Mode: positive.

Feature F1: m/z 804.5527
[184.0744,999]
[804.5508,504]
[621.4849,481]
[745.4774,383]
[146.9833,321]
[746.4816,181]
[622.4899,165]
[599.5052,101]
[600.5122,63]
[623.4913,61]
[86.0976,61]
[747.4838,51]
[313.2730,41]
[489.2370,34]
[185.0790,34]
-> By mass alone: 86.0976 C5H12N+. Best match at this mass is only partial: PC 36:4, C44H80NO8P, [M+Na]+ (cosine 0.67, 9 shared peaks). Eluted at 548 s.

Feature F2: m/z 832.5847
[184.0747,999] (C5H15NO4P+)
[832.5817,327]
[649.5157,240]
[146.9825,238]
[773.5070,188]
[650.5190,115]
[208.0004,87]
[774.5059,86]
[830.5544,82]
[651.5308,79]
[646.4882,76] (C35H69NO7P+)
[86.0979,73] (C5H12N+)
[185.0784,73]
[829.5543,71]
[627.5303,44]
[645.4913,44] (C36H70O7P+)
[770.4880,44]
[647.4985,43]
[650.5890,43]
[771.4798,41]
[774.5688,41]
[831.0486,33]
-> Ion C48H83NO8P+, likely [M+H]+ of C48H82NO8P; structure open. A better scan would help confirm this. (p = 0.81). Eluted at 543 s.

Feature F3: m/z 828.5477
[184.0740,999]
[828.5529,399] (C46H80NNaO8P+ (precursor))
[645.4872,356]
[146.9828,348] (C2H5NaO4P+)
[769.4796,311]
[770.4789,176] (C42H70NNaO8P+)
[646.4880,150]
[649.5145,109]
[623.5022,95]
[86.0990,87]
[647.4937,57]
[208.0008,48] (C3H8NNaO6P+)
[624.5037,48]
[771.4910,47]
[773.5103,46]
[650.5187,46]
[226.9549,44]
[774.5715,41]
[627.5312,38]
[650.5967,36]
[774.5074,36]
-> Best ion formula, uncertain: C46H80NNaO8P+. Likely class: Glycerophospholipids. (p = 0.89). Eluted at 531 s.

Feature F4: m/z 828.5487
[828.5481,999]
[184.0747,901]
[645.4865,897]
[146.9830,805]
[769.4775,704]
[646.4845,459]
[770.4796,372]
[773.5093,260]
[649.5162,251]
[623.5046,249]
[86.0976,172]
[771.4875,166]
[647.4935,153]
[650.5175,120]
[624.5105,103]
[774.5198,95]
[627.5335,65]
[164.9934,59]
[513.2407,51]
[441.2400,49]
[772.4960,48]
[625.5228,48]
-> Mass differences fit 3 H2O to 774.5198, C3H9N to 769.4775. By mass alone: 86.0976 C5H12N+. Eluted at 538 s.

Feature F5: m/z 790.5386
[184.0748,999] (C5H15NO4P+)
[649.5162,200]
[787.0400,200]
[647.5016,171]
[790.5360,163]
[164.0094,145]
[605.5497,127]
[787.5420,115]
[603.5328,114]
[146.9830,109]
[648.5104,81]
[185.0786,79]
[786.5434,77]
[747.4963,71]
[650.5197,69]
[733.5092,68]
[627.5338,66]
[120.9684,61]
[651.5343,58]
[788.6152,38]
[341.3055,36]
[604.5376,35]
-> Best ion formula, uncertain: C45H77NO8P+. (p = 0.84). Eluted at 579 s.

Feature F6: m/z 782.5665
[184.0750,999] (C5H15NO4P+)
[146.9833,599]
[782.5656,406]
[780.5502,247]
[599.4984,195]
[723.4914,189]
[597.4847,176] (C38H63NO4+•)
[721.4772,150]
[577.5176,126]
[575.5016,103]
[724.4953,82]
[600.5065,80] (C38H66NO4+)
[598.4901,77]
[722.4843,65]
[86.0978,65] (C5H12N+)
[185.0774,52]
[578.5242,48]
[164.9931,42]
[576.5051,37]
-> Best ion formula, uncertain: C44H81NO8P+. (p = 0.70). Eluted at 580 s.

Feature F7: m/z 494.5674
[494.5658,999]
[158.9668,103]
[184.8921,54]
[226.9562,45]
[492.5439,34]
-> Likely inorganic or metal-containing ion. (p = 0.80). Eluted at 574 s.

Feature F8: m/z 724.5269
[361.2735,999]
[184.0738,804] (C5H15NO4P+)
[337.2751,330] (C21H37O3+)
[364.2638,260] (C18H39NO4P+)
[362.2784,208]
[339.2866,204]
[279.2723,187] (C19H35O+)
[583.5092,161]
[203.1821,160] (C15H23+)
[544.5060,144]
[722.3615,128]
[585.5212,124]
[146.9828,124]
[311.2959,123] (C20H39O2+)
[724.5328,103] (C41H75NO7P+ (precursor))
[668.5015,100]
[679.4640,99]
[123.1184,96] (C9H15+)
[119.0864,93] (C9H11+)
[666.4883,93] (C38H69NO6P+)
[584.5159,87]
[721.5746,83]
-> The ion is C41H75NO7P+. Likely class: Glycerophospholipids. (p = 0.99). Eluted at 548 s.

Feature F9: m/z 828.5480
[184.0747,999]
[828.5524,440] (C46H80NNaO8P+ (precursor))
[769.4783,398]
[645.4837,379]
[146.9834,354] (C2H5NaO4P+)
[646.4890,184]
[770.4862,165] (C42H70NNaO8P+)
[649.5172,129]
[623.5018,98]
[647.4888,95]
[771.4835,87]
[773.5088,86]
[185.0795,71]
[86.0975,70] (C5H12N+)
[650.5817,57]
[627.5399,54]
[226.9535,53]
[624.5065,44]
[305.9825,40]
[774.5791,37]
[768.4861,36]
[513.2347,35]
-> Best ion formula, uncertain: C46H80NNaO8P+. Likely class: Glycerophospholipids. (p = 0.89). Eluted at 533 s.

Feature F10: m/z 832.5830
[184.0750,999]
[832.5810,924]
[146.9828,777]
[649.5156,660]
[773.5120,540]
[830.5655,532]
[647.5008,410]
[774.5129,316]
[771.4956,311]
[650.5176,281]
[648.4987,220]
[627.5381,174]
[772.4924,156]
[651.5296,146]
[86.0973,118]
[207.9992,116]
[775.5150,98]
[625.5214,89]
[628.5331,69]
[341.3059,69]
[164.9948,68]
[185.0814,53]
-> Mass differences fit C3H9N to 773.5120. By mass alone: 86.0973 C5H12N+. Eluted at 556 s.

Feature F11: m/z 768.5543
[184.0750,999] (C5H15NO4P+)
[627.5343,433]
[146.9838,240]
[707.4998,221] (C40H70NO7P+•)
[628.5376,213]
[766.5722,212]
[341.3069,141] (C21H41O3+)
[708.5007,106]
[629.5414,66]
[561.5240,64]
[86.0984,58] (C5H12N+)
[226.9531,58]
[185.0769,46]
[583.5039,44]
[709.5098,43]
[85.1017,39]
[710.5129,39]
[766.5116,38]
[203.1802,37]
[766.8322,32]
[330.2812,30]
-> The ion is C43H79NO8P+. Likely class: Glycerophospholipids. A better scan would help confirm this. (p = 0.91). Eluted at 573 s.

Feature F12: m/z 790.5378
[184.0752,999] (C5H15NO4P+)
[787.0430,326]
[787.5440,208]
[649.5182,151]
[164.0100,140]
[603.5350,131]
[790.5344,122]
[733.5130,119] (C42H72NO7P+•)
[146.9829,105]
[185.0771,98]
[786.5409,93]
[747.4969,92]
[605.5535,87] (C39H73O4+)
[788.0478,86]
[651.5314,68]
[650.5192,62]
[627.5289,57]
[606.5554,52]
[120.9673,51]
[604.5374,45]
[647.5016,44]
[788.6088,44]
-> Best ion formula, uncertain: C45H77NO8P+. A better scan would help confirm this. (p = 0.81). Eluted at 577 s.

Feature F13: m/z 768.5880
[184.0749,999] (C5H15NO4P+)
[707.4973,124]
[146.9828,115]
[766.5670,90]
[768.5905,89] (C44H83NO7P+ (precursor))
[708.4970,51]
[709.5082,47]
[185.0784,47]
[561.5208,40]
[627.5332,33]
-> The ion is C44H83NO7P+. A better scan would help confirm this. (p = 0.93). Eluted at 543 s.

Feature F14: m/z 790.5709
[184.0750,999]
[731.4973,249]
[790.5724,184] (C44H82NNaO7P+ (precursor))
[146.9829,130] (C2H5NaO4P+)
[732.5004,120]
[607.5037,68]
[651.5336,61]
[605.5488,53]
[185.0771,48]
[603.5374,38]
[585.5311,37]
[788.5455,35]
[608.5086,34]
[729.4811,33]
-> Best ion formula, uncertain: C44H82NNaO7P+. Likely class: Glycerophospholipids. (p = 0.74). Eluted at 537 s.

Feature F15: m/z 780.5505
[184.0749,999]
[146.9834,230] (C2H5NaO4P+)
[780.5480,154]
[597.4842,91]
[721.4807,71] (C39H71NaO8P+)
[595.4686,62]
[778.5350,57]
[723.4900,55]
[185.0782,55]
[719.4626,52]
[575.5041,48]
[722.4774,44] (C38H70NNaO8P+)
[599.5004,33]
[598.4902,32]
-> Best ion formula, uncertain: C42H80NNaO8P+. (p = 0.62). Eluted at 511 s.

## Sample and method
Sample origin: Mus musculus
Instrument: impact
Preparation in this study: Tissue extracts analysed by C18 reversed-phase UHPLC on a Bruker maXis Impact, positive polarity LC-MS/MS.
Study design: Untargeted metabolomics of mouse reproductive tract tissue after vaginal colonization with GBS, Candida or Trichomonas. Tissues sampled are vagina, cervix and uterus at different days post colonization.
Sample metadata: treatment: Trichomonas colonization; material: cervix; method: C18 RP-UHPLC positive maXis Impact
